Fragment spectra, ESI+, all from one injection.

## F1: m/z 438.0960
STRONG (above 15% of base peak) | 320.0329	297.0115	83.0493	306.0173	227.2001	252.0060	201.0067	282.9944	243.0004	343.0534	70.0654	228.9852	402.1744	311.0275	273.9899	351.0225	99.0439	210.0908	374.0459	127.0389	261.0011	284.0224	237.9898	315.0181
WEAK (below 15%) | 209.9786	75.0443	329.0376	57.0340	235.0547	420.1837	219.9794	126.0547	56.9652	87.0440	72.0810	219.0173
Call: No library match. No confident formula. Fragments with one fitting formula: 127.0389 C6H7O3+, 126.0547 C6H8NO2+, 99.0439 C5H7O2+, 87.0440 C4H7O2+, 83.0493 C5H7O+, 75.0443 C3H7O2+, 72.0810 C4H10N+, 70.0654 C4H8N+, 57.0340 C3H5O+. Retention 1.0 min.

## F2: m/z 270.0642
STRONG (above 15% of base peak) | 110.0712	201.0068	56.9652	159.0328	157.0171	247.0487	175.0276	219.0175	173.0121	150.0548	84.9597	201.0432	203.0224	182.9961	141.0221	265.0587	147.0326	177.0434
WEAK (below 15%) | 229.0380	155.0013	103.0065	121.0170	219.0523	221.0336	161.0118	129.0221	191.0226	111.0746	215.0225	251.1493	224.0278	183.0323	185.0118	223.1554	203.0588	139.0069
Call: Probably not a sample metabolite as such: calcium adduct ion, CaC10H16NO5+. Confidence 0.63. Retention 1.0 min.

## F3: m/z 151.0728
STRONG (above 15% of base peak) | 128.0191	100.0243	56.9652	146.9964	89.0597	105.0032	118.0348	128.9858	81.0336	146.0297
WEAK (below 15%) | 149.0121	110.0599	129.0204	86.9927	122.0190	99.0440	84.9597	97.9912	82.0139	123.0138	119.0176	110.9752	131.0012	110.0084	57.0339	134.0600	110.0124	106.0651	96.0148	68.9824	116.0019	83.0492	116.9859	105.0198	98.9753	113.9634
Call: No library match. No confident formula. Fragments with one fitting formula: 110.0599 C6H8NO+, 99.0440 C5H7O2+, 89.0597 C4H9O2+, 81.0336 C5H5O+, 57.0339 C3H5O+. Retention 1.0 min.

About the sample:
Organism or sample type: Homo sapiens
Mass spectrometer: Q Exactive
Study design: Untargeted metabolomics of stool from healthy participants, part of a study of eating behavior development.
Sample: clinical group: healthy; extract: ethanol-water (9:1); material: stool; method: C18 RP-UHPLC, Q Exactive, positive mode
Data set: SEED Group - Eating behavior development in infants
Keywords: Metabolomics
